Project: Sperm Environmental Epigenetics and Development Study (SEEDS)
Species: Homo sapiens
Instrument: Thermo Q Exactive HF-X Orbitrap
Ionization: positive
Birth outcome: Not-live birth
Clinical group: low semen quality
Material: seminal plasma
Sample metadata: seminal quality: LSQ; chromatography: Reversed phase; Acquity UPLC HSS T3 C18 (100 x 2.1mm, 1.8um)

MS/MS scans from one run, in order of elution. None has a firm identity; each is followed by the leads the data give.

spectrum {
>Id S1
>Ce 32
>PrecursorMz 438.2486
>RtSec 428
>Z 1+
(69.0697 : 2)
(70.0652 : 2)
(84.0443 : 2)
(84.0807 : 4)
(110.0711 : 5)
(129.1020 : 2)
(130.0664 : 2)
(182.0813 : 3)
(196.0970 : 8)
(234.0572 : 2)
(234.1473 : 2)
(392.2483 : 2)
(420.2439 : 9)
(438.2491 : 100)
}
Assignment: Composition C23H36NO7+; not identified further. A better scan would help confirm this. Estimated probability 0.96.
Peak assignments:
69.0697 = C5H9+
70.0652 = C4H8N+
84.0443 = C4H6NO+
84.0807 = C5H10N+
182.0813 = C9H12NO3+
196.0970 = C10H14NO3+
438.2491 = C23H36NO7+ (precursor)

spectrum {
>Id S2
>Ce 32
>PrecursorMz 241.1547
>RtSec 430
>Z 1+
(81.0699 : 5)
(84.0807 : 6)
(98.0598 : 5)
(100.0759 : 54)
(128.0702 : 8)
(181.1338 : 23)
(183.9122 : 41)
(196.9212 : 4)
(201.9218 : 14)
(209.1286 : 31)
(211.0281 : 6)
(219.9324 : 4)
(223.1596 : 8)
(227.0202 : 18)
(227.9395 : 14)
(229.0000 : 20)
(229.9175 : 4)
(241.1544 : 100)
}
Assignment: Tentative composition C12H21N2O3+. Estimated probability 0.59. The spectrum may be mixed.
Ranked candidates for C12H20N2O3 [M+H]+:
Gallaecimonamide B, COC12CCCN1C(=O)C(CC(C)C)NC2=O (0.25)
Methylcordysinin A, COC1CCC2C(=O)NC(CC(C)C)C(=O)N12 (0.16)
something else (0.59)
Peak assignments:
81.0699 = C6H9+
84.0807 = C5H10N+
98.0598 = C5H8NO+
100.0759 = C5H10NO+
128.0702 = C6H10NO2+
181.1338 = C10H17N2O+ (loss of C2H4O2)
209.1286 = C11H17N2O2+ (loss of CH4O)
241.1544 = C12H21N2O3+ (precursor)

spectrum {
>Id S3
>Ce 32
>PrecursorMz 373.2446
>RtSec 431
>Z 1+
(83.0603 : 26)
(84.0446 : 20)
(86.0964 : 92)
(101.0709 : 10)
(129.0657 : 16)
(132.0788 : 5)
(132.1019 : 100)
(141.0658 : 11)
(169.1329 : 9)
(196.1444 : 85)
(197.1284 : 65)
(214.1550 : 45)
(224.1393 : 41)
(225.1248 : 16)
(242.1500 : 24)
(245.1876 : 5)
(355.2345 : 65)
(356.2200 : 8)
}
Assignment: Tentatively Gln-Leu-Ile, CCC(C)C(NC(=O)C(CC(C)C)NC(=O)C(N)CCC(N)=O)C(=O)O or a related isomer (C17H32N4O5, [M+H]+). Estimated probability 0.52.
Ranked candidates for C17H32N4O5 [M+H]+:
Gln-Ile-Leu, CCC(C)C(NC(=O)C(N)CCC(N)=O)C(=O)NC(CC(C)C)C(=O)O (0.08)
Gln-Leu-Ile, CCC(C)C(NC(=O)C(CC(C)C)NC(=O)C(N)CCC(N)=O)C(=O)O (0.05)
Gln-Leu-Leu, CC(C)CC(NC(=O)C(CC(C)C)NC(=O)C(N)CCC(N)=O)C(=O)O (0.05)
something else (0.82)
Peak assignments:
83.0603 = C4H7N2+
84.0446 = C4H6NO+
86.0964 = C5H12N+
101.0709 = C4H9N2O+
129.0657 = C5H9N2O2+
132.1019 = C6H14NO2+
141.0658 = C6H9N2O2+
169.1329 = C9H17N2O+
196.1444 = C10H18N3O+
197.1284 = C10H17N2O2+
214.1550 = C10H20N3O2+
224.1393 = C11H18N3O2+
242.1500 = C11H20N3O3+
355.2345 = C17H31N4O4+ (loss of H2O)
